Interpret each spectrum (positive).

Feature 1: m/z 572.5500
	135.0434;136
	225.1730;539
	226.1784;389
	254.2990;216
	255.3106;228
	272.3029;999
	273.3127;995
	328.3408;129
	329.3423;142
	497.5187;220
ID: Mass differences fit C2H5NO2 to 497.5187. Retention time: 15.9 min.

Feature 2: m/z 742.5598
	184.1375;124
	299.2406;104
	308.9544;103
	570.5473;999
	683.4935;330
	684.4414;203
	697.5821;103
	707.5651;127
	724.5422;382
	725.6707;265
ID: Tentative composition C45H76NO7+. Retention time: 15.9 min.

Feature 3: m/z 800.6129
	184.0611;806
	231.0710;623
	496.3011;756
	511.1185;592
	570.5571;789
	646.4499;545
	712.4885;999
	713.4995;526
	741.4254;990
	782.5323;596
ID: Tentative composition C45H87NO8P+. A better scan would help confirm this. Retention time: 15.9 min.

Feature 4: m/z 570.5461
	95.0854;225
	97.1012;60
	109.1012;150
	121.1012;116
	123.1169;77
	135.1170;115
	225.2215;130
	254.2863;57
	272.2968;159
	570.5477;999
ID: Low-mass fragments fit 135.1170 C10H15+, 123.1169 C9H15+, 121.1012 C9H13+, 109.1012 C8H13+, 97.1012 C7H13+, 95.0854 C7H11+. Retention time: 16.0 min.

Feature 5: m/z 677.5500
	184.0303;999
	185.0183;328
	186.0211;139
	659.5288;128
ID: Tentative composition C37H76N2O6P+. The selected precursor is its M+2 isotope peak. Estimated probability 0.59. Retention time: 16.2 min.

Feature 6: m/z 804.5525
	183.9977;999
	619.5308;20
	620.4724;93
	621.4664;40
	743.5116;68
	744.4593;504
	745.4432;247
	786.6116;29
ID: Tentative composition C46H79NO8P+. A better scan would help confirm this. Much of the strong signal is not assigned to this ion. Retention time: 16.3 min.

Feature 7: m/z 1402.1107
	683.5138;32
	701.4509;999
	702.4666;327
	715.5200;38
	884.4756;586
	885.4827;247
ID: Composition C78H155N4O12P2+; not identified further. This ion alone may not settle the call. Much of the strong signal is not assigned to this ion. Retention time: 16.4 min.

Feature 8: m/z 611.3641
	443.1774;127 C28H28O3P+
	499.2394;999 C32H36O3P+
	555.3024;255 C36H44O3P+
ID: Tentative composition C40H52O3P+. Class: Benzene and substituted derivatives. Estimated probability 0.66. Retention time: 16.5 min.
Possible structures for C40H51O3P [M+H]+ (probability): 0.10 CC(C)(C)c1ccc(OP(Oc2ccc(-c3ccccc3)cc2)Oc2ccc(C(C)(C)C)cc2C(C)(C)C)c(C(C)(C)C)c1 (in silico) | 0.90 none of these

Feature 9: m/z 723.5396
	146.9818;117 C2H5NaO4P+
	500.4832;24
	518.4932;29
	540.4752;999 C34H63NNaO2+
	664.4676;416 C36H68NNaO6P+
	723.5422;45 C39H77N2NaO6P+ precursor
ID: A weak lead: SM 34:2;O2, C39H77N2O6P, [M+Na]+. Estimated probability 0.55. Retention time: 16.5 min.

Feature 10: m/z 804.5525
	184.0010;999 C3H7NO6P+
	681.3721;22
	744.4073;161
	745.4157;68
ID: Ion C46H79NO8P+, likely [M+H]+ of C46H78NO8P; structure open. Class: Glycerophospholipids. A better scan would help confirm this. Estimated probability 0.93. Retention time: 16.6 min.

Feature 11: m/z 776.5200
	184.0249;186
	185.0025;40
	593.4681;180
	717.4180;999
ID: Composition C42H76NNaO8P+; not identified further. A better scan would help confirm this. Much of the strong signal is not assigned to this ion. Retention time: 16.7 min.

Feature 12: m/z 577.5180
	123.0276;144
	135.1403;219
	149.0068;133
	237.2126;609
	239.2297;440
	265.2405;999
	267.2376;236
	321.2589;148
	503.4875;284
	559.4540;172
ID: Composition C37H69O4+; not identified further. A better scan would help confirm this. Much of the strong signal is not assigned to this ion. Retention time: 16.8 min.

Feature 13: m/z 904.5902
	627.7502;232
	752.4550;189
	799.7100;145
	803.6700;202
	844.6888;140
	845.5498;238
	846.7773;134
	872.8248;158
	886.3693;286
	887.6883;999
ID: Tentative composition C47H87NO13P+. Much of the strong signal is not assigned to this ion. Retention time: 16.9 min.

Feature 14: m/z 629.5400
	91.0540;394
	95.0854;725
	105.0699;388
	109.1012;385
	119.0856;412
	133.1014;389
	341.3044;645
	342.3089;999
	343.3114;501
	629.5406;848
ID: Tentative composition C41H71O4+. Class: Glycerolipids. The selected precursor is its M+2 isotope peak. Estimated probability 0.83. Retention time: 17.0 min.

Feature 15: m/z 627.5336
	91.0539;202 C7H7+
	93.0696;112 C7H9+
	95.0853;309 C7H11+
	105.0697;175 C8H9+
	109.1010;173 C8H13+
	119.0855;250 C9H11+
	133.1012;183 C10H13+
	203.1795;216 C15H23+
	341.3048;999 C21H41O3+
	627.5342;422 C41H71O4+ precursor
ID: Tentative composition C41H71O4+. Retention time: 17.1 min.

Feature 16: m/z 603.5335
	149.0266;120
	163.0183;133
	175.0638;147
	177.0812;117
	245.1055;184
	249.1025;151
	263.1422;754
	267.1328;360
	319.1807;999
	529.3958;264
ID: Composition C39H71O4+; not identified further. A better scan would help confirm this. Much of the strong signal is not assigned to this ion. Retention time: 17.1 min.

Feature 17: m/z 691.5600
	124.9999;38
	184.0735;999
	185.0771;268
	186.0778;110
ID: Likely inorganic or metal-containing ion. A better scan would help confirm this. Estimated probability 0.56. Retention time: 17.2 min.

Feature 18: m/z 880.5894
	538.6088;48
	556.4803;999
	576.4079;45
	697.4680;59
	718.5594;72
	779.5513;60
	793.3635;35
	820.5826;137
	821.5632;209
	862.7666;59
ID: Tentative composition C45H87NO13P+. A better scan would help confirm this. Retention time: 17.3 min.

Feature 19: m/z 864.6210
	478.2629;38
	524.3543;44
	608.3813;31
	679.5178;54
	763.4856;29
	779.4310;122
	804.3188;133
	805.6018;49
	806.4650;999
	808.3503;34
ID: Tentative composition C46H90NO11S+. A better scan would help confirm this. Much of the strong signal is not assigned to this ion. Retention time: 17.5 min.

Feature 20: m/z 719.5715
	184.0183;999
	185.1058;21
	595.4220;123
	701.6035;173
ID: Tentative composition C39H80N2O7P+. A better scan would help confirm this. Retention time: 17.6 min.

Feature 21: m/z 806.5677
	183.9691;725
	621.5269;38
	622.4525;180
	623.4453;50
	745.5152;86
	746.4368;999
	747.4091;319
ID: Tentative composition C46H81NO8P+. A better scan would help confirm this. Much of the strong signal is not assigned to this ion. Retention time: 17.7 min.

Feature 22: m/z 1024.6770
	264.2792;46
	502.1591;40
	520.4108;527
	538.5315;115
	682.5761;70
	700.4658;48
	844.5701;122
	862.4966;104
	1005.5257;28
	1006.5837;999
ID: Tentative composition C52H98NO18+. A better scan would help confirm this. Much of the strong signal is not assigned to this ion. Retention time: 17.8 min.

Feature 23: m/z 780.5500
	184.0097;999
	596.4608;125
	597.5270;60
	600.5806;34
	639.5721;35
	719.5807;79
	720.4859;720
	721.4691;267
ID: Tentative composition C44H79NO8P+. A better scan would help confirm this. Retention time: 17.9 min.

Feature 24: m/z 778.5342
	146.9819;725 C2H5NaO4P+
	184.0736;138
	313.2740;49 C19H37O3+
	441.2382;24
	463.2225;62 C23H37NaO6P+
	573.4883;314 C37H65O4+
	595.4705;999
	719.4628;185 C39H69NaO8P+
	778.5355;49 C42H78NNaO8P+ precursor
ID: Tentative composition C42H78NNaO8P+. Class: Glycerophospholipids. Estimated probability 0.51. Retention time: 18.0 min.

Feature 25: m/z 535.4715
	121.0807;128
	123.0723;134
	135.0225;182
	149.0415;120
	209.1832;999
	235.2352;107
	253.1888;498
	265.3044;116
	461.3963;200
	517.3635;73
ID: Composition C34H63O4+; not identified further. A better scan would help confirm this. Much of the strong signal is not assigned to this ion. Retention time: 18.1 min.

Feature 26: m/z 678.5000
	535.4635;116 C35H64ClO+
	536.5466;181
	537.4229;999 C37H58Cl+
ID: Tentative composition C44H69ClNO2+. Estimated probability 0.72. Retention time: 18.1 min.

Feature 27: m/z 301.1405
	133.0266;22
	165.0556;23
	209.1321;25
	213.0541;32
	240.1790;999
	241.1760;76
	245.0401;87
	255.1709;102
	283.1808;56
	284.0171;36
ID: Composition C16H22NaO4+; not identified further. This ion alone may not settle the call. Much of the strong signal is not assigned to this ion. Retention time: 18.2 min.

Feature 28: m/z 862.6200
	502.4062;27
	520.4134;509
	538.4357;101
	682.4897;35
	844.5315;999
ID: Tentative composition C46H88NO13+. A better scan would help confirm this. Much of the strong signal is not assigned to this ion. Retention time: 18.4 min.

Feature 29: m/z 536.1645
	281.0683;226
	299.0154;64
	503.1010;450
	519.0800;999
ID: Likely siloxane background ion. A better scan would help confirm this. Estimated probability 0.93. Retention time: 18.6 min.

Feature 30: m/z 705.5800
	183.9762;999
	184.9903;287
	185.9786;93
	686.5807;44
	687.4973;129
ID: Tentative composition C40H82O7P+. A better scan would help confirm this. Retention time: 18.6 min.

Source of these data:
Organism: Homo sapiens
MS platform: LTQ Velos ETD
Sample: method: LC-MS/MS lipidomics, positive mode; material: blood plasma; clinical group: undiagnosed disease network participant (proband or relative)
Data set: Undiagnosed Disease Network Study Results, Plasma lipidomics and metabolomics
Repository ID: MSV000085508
